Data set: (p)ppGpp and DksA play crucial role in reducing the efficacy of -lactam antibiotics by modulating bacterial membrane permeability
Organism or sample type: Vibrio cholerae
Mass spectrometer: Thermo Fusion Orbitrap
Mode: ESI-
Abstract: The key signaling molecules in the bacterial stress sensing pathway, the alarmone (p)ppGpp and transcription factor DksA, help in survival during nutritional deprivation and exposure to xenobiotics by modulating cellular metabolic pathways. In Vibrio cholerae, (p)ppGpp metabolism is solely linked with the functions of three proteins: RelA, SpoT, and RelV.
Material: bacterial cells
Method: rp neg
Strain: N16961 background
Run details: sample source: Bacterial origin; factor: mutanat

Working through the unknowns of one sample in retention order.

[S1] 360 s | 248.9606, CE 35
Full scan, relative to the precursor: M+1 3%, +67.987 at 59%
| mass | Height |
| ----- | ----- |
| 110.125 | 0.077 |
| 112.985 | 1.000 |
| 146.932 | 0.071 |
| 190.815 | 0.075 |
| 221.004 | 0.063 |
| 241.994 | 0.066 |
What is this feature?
Likely inorganic or metal-containing ion. Confidence 0.65.

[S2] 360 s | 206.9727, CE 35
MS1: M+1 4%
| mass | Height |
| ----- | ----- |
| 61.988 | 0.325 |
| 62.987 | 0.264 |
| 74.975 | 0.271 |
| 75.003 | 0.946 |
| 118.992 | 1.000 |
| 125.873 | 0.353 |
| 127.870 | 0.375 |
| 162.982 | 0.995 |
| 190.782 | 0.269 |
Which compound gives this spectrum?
Likely inorganic or metal-containing ion. Confidence 0.80.

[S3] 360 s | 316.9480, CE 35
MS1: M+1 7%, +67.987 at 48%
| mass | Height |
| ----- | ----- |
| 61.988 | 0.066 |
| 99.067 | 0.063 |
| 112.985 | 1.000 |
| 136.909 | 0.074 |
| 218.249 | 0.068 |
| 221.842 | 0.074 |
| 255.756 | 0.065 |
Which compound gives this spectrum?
Likely inorganic or metal-containing ion. Confidence 0.80.

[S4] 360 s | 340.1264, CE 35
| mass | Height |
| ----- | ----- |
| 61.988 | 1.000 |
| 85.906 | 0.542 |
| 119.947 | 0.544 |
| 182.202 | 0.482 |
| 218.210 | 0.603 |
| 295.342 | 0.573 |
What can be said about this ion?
The ion is C13H18N5O6-. A better scan would help confirm this. Much of the strong signal is not assigned to this ion.

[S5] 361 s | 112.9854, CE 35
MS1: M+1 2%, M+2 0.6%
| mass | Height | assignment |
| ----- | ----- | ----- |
| 68.995 | 1.000 | CF3- loss of CO2 |
| 84.990 | 0.033 |  |
Annotation?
[M-H]- of C2HF3O2, probably Trifluoroacetic acid, O=C(O)C(F)(F)F. Likely class: Carboxylic acids and derivatives. Confidence 0.77.
Possible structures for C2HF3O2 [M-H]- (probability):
Trifluoroacetic acid, O=C(O)C(F)(F)F: 77%
none of these: 23%

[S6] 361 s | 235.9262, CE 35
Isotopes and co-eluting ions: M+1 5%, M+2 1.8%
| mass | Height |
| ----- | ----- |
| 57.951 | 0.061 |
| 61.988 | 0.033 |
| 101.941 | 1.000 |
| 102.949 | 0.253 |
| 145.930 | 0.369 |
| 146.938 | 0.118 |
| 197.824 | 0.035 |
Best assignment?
Likely inorganic or metal-containing ion. Confidence 0.80.

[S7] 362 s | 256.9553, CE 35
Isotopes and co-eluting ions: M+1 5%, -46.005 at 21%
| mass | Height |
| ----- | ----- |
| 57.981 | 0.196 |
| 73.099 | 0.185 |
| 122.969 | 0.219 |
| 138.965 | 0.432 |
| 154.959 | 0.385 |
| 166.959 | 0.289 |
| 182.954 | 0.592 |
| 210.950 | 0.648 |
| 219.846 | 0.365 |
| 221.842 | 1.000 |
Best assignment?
Likely inorganic or metal-containing ion. Confidence 0.80.

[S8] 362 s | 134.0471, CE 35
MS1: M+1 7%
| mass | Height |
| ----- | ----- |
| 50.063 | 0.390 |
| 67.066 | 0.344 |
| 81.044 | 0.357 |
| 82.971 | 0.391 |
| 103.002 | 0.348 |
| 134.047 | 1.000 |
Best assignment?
Ion formula probably C5H4N5-. A better scan would help confirm this. Much of the strong signal is not assigned to this ion.
